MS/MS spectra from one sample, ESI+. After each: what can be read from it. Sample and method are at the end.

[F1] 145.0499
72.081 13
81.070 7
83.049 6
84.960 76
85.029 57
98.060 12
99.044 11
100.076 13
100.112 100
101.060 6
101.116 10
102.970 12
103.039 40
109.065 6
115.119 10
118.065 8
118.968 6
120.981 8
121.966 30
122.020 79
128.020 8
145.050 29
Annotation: Best ion formula, uncertain: C6H9O4+. Much of the strong signal is not assigned to this ion. Retention 2.1 min.

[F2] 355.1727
53.054 4
70.065 7
84.081 5
90.977 8
97.065 4 C6H9O+
125.021 17 C4H6NaO3+
163.073 9 C8H12NaO2+
183.063 36 C7H12NaO4+
223.094 100 C10H16NaO4+
224.098 13
343.384 5
350.778 6
355.173 56 C16H28NaO7+ (precursor)
Annotation: Best ion formula, uncertain: C16H28NaO7+. Retention 1.9 min.

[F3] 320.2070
59.050 8 C3H7O+
83.049 7 C5H7O+
95.086 15 C7H11+
97.065 100 C6H9O+
98.068 8
99.044 24 C5H7O2+
99.081 8 C6H11O+
101.060 23 C5H9O2+
109.065 18 C7H9O+
111.044 11 C6H7O2+
111.081 12 C7H11O+
113.060 28 C6H9O2+
115.076 40 C6H11O2+
121.102 8
123.081 22
125.060 32 C7H9O2+
127.076 9 C7H11O2+
137.097 9 C9H13O+
143.071 18 C7H11O3+
165.091 10 C10H13O2+
169.086 8 C9H13O3+
183.102 14
Annotation: Likely formula C15H26O6 ([M+NH4]+, ion C15H30NO6+). Retention 3.1 min.

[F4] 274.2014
83.049 31 C5H7O+
95.049 13 C6H7O+
95.086 14 C7H11+
97.065 41 C6H9O+
99.044 12 C5H7O2+
101.060 22 C5H9O2+
109.065 17 C7H9O+
111.044 28 C6H7O2+
113.060 48 C6H9O2+
123.081 53
127.039 17 C6H7O3+
129.055 13 C6H9O3+
137.096 14 C9H13O+
141.055 14 C7H9O3+
168.110 12
169.086 12
181.086 27
183.102 100
199.097 14
201.076 19
239.128 17
259.118 27
Annotation: Best ion formula, uncertain: C14H28NO4+. This ion alone may not settle the call. Retention 2.7 min.

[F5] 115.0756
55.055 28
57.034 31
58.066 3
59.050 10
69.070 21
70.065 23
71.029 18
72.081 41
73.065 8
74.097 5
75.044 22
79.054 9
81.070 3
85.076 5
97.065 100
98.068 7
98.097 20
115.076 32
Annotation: Neutral losses: H2O to 97.065, CH2O2 to 69.070, C2H4O2 to 55.055. By mass alone: 97.065 C6H9O+, 75.044 C3H7O2+, 73.065 C4H9O+, 70.065 C4H8N+, 69.070 C5H9+, 59.050 C3H7O+, 57.034 C3H5O+, 55.055 C4H7+. Often a marker: 70.065 (proline immonium); isomers are possible. Formula: undetermined. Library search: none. Retention 3.4 min.

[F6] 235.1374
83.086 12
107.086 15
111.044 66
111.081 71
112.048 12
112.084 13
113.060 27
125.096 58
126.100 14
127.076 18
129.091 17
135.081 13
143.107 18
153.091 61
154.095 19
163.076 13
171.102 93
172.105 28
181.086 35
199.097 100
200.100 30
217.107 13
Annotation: Likely formula C10H16O5 ([M+NH4]+, ion C10H20NO5+). What was isolated is the M+1 isotope of that ion. Retention 2.2 min.

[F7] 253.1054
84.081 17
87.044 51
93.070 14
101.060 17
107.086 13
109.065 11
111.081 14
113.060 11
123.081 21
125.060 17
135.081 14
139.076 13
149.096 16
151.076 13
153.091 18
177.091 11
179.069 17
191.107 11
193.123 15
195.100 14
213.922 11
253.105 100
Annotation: By mass alone: 125.060 C7H9O2+, 113.060 C6H9O2+, 111.081 C7H11O+, 109.065 C7H9O+, 107.086 C8H11+, 101.060 C5H9O2+, 93.070 C7H9+, 87.044 C4H7O2+, 84.081 C5H10N+. Often a marker: 84.081 (lysine or pipecolate immonium); isomers are possible. Formula: undetermined. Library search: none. Retention 2.1 min.

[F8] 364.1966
55.055 16 C4H7+
57.034 14 C3H5O+
59.050 19 C3H7O+
67.055 10 C5H7+
69.070 16 C5H9+
71.049 14 C4H7O+
85.029 15 C4H5O2+
93.070 12 C7H9+
95.086 23 C7H11+
97.065 100 C6H9O+
99.044 41 C5H7O2+
99.081 18 C6H11O+
101.060 47 C5H9O2+
109.065 11 C7H9O+
109.101 10 C8H13+
111.081 23 C7H11O+
113.060 59 C6H9O2+
115.076 51 C6H11O2+
121.102 17
123.081 55
125.060 10 C7H9O2+
141.092 11 C8H13O2+
Annotation: Likely formula C16H26O8 ([M+NH4]+, ion C16H30NO8+). Retention 3.4 min.

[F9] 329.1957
74.097 22
95.086 35 C7H11+
97.065 100 C6H9O+
99.044 54 C5H7O2+
101.060 49 C5H9O2+
107.086 25 C8H11+
109.065 36 C7H9O+
109.101 22 C8H13+
111.044 26 C6H7O2+
111.081 46 C7H11O+
113.060 96 C6H9O2+
115.076 23 C6H11O2+
121.101 27
123.081 96
125.060 24 C7H9O2+
137.097 24 C9H13O+
139.076 18 C8H11O2+
169.086 42 C9H13O3+
249.149 26 C15H21O3+ loss of C2H8O3
267.159 22 C15H23O4+ loss of C2H6O2
295.154 35 C16H23O5+ loss of CH6O
313.165 46 C16H25O6+ loss of CH4
Annotation: Best ion formula, uncertain: C17H29O6+. This ion alone may not settle the call. Retention 3.4 min.

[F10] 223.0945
93.070 10 C7H9+
99.044 10 C5H7O2+
107.086 13 C8H11+
109.065 12 C7H9O+
109.101 10 C8H13+
111.044 22 C6H7O2+
113.060 22 C6H9O2+
113.964 16
119.086 13 C9H11+
121.102 20
123.081 49
137.097 22 C9H13O+ loss of CH3NaO3
141.959 10
149.096 20 C10H13O+ loss of H3NaO3
155.975 13
159.969 16
165.091 32 C10H13O2+ loss of H3NaO2
167.071 11 C9H11O3+ loss of CH5NaO
177.957 10
179.107 15
200.973 10
223.094 100 C10H16NaO4+ (precursor)
Annotation: Best ion formula, uncertain: C10H16NaO4+. This scan alone may not settle the call. Retention 2.8 min.

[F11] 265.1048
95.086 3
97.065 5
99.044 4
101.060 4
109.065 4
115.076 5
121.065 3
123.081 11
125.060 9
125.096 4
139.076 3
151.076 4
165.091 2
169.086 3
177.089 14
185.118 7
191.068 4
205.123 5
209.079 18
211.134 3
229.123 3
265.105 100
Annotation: By mass alone: 125.096 C8H13O+, 125.060 C7H9O2+, 121.065 C8H9O+, 115.076 C6H11O2+, 109.065 C7H9O+, 101.060 C5H9O2+, 99.044 C5H7O2+, 97.065 C6H9O+, 95.086 C7H11+. Formula: undetermined. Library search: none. Retention 2.2 min.

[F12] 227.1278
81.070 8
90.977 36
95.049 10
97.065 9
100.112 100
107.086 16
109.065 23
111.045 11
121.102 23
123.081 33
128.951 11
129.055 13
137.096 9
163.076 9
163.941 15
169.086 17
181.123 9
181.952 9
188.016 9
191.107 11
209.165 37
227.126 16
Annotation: The ion is C12H19O4+. This scan alone may not settle the call. Retention 1.4 min.

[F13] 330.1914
59.050 21 C3H7O+
74.097 26
95.086 44 C7H11+
97.065 100 C6H9O+
99.044 58 C5H7O2+
101.060 90 C5H9O2+
109.065 47 C7H9O+
111.044 30 C6H7O2+
111.081 39 C7H11O+
113.060 44 C6H9O2+
115.076 23 C6H11O2+
121.102 19
123.081 98
125.060 24 C7H9O2+
137.097 30 C9H13O+
139.076 24 C8H11O2+
141.092 18 C8H13O2+
153.091 22 C9H13O2+
167.107 25 C10H15O2+
169.086 65 C9H13O3+
237.112 18 C13H17O4+ loss of C3H11NO2
255.123 21 C13H19O5+ loss of C3H9NO
Annotation: Best ion formula, uncertain: C16H28NO6+. Retention 3.2 min.

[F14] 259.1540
95.086 23 C7H11+
97.065 31 C6H9O+
101.060 100 C5H9O2+
103.039 47 C4H7O3+
107.086 15 C8H11+
109.065 24 C7H9O+
109.101 14 C8H13+
111.044 13 C6H7O2+
115.076 21 C6H11O2+
121.102 58
123.081 80
125.060 13 C7H9O2+
129.055 12 C6H9O3+
137.097 27 C9H13O+
139.076 19 C8H11O2+
139.112 18 C9H15O+
153.091 18 C9H13O2+
159.117 13 C12H15+
165.091 29 C10H13O2+ loss of C3H10O3
181.086 15 C10H13O3+ loss of C3H10O2
183.102 66 C10H15O3+ loss of C3H8O2
188.071 17
Annotation: Likely formula C13H22O5 ([M+H]+, ion C13H23O5+). Retention 1.9 min.

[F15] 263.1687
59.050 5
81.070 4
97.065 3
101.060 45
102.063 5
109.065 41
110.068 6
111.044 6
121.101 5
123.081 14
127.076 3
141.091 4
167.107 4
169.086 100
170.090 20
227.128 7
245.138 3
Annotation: Likely formula C12H20O5 ([M+NH4]+, ion C12H24NO5+). What was isolated is the M+1 isotope of that ion. Retention 2.3 min.

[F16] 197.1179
85.029 21 C4H5O2+
93.070 32 C7H9+
95.086 49 C7H11+
97.065 60 C6H9O+
99.044 21 C5H7O2+ loss of C6H10O
106.992 24
107.086 26 C8H11+ loss of C3H6O3
109.101 36 C8H13+ loss of C3H4O3
111.044 27 C6H7O2+ loss of C5H10O
111.081 30 C7H11O+ loss of C4H6O2
121.065 27 C8H9O+ loss of C3H8O2
123.081 60
125.003 36
133.102 66 C10H13+ loss of CH2O2 + H2O
135.081 24 C9H11O+ loss of C2H6O2
137.097 100 C9H13O+ loss of C2H4O2
139.076 68 C8H11O2+ loss of C3H6O
151.076 22 C9H11O2+ loss of C2H6O
158.003 40
179.107 49 C11H15O2+ loss of H2O
181.087 31 C10H13O3+ loss of CH4
197.118 21 C11H17O3+ (precursor)
Annotation: Best ion formula, uncertain: C11H17O3+. Retention 2.1 min.

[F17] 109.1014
55.055 10 C4H7+ loss of C4H6
67.055 86 C5H7+ loss of C3H6
68.058 3
69.070 5 C5H9+ loss of C3H4
72.937 4
77.999 8
79.054 16 C6H7+ loss of C2H6
81.070 48 C6H9+ loss of C2H4
82.065 8
86.007 4
87.004 99
93.070 3
96.009 11
100.025 8
105.004 9
107.086 4
109.101 100 C8H13+ (precursor)
Annotation: The ion is C8H13+. Retention 3.0 min.

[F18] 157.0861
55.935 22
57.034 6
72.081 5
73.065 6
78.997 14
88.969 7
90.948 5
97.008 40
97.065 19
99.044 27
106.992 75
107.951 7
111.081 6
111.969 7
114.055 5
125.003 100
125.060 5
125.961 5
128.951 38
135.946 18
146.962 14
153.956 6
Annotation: Best ion formula, uncertain: C8H13O3+. Much of the strong signal is not assigned to this ion. Retention 2.0 min.

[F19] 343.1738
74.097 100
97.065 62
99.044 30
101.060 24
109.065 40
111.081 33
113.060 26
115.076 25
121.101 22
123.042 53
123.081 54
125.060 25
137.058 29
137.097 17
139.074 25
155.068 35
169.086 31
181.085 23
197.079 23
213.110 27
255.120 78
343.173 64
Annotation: By mass alone: 137.097 C9H13O+, 125.060 C7H9O2+, 115.076 C6H11O2+, 113.060 C6H9O2+, 111.081 C7H11O+, 109.065 C7H9O+, 101.060 C5H9O2+, 99.044 C5H7O2+, 97.065 C6H9O+, 74.097 C4H12N+. Formula: undetermined. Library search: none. Retention 3.0 min.

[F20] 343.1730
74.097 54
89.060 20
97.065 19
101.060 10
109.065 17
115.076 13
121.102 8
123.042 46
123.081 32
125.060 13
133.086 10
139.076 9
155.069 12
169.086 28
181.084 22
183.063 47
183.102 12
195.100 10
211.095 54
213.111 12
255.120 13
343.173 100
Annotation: By mass alone: 133.086 C6H13O3+, 125.060 C7H9O2+, 115.076 C6H11O2+, 109.065 C7H9O+, 101.060 C5H9O2+, 97.065 C6H9O+, 89.060 C4H9O2+, 74.097 C4H12N+. Often a marker: 133.086 (polyethylene glycol unit), 89.060 (polyethylene glycol unit); isomers are possible. Formula: undetermined. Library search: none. Retention 2.5 min.

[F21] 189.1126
59.050 100 C3H7O+
81.070 10 C6H9+
85.065 32 C5H9O+
87.044 9 C4H7O2+
93.070 9 C7H9+ loss of C2H8O4
95.086 11 C7H11+ loss of C2H6O4
97.065 10 C6H9O+ loss of C3H8O3
99.044 11 C5H7O2+ loss of C4H10O2
99.081 11 C6H11O+ loss of C3H6O3
101.060 23 C5H9O2+ loss of C4H8O2
107.086 12 C8H11+ loss of CH6O4
109.065 26 C7H9O+ loss of C2H8O3
111.081 9 C7H11O+ loss of C2H6O3
113.060 41 C6H9O2+ loss of C3H8O2
115.076 12 C6H11O2+ loss of C3H6O2
125.060 8 C7H9O2+ loss of C2H8O2
127.076 91 C7H11O2+ loss of C2H6O2
128.079 8
131.071 17 C6H11O3+ loss of C3H6O
155.071 69 C8H11O3+ loss of CH6O
172.956 15
173.081 65 C8H13O4+ loss of CH4
Annotation: The ion is C9H17O4+. This scan alone may not settle the call. Retention 1.9 min.

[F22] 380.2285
55.055 16 C4H7+
57.034 15 C3H5O+
59.050 27 C3H7O+
71.049 16 C4H7O+
85.029 20 C4H5O2+
95.086 39 C7H11+
97.065 100 C6H9O+
99.044 50 C5H7O2+
99.081 19 C6H11O+
101.060 52 C5H9O2+
109.065 16 C7H9O+
111.081 24 C7H11O+
113.060 41 C6H9O2+
115.076 40 C6H11O2+
121.102 18
123.042 28
123.081 61
131.071 38 C6H11O3+
179.105 17
209.079 56
223.094 14
267.120 32
Annotation: Best ion formula, uncertain: C17H34NO8+. This ion alone may not settle the call. Retention 3.3 min.

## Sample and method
Organism: Mus musculus
Instrument: Q Exactive
Sample metadata: material: feces; treatment: mono-colonized with Bacteroides fragilis
Dataset: Mono-Colonized GF Reporter Mice
MassIVE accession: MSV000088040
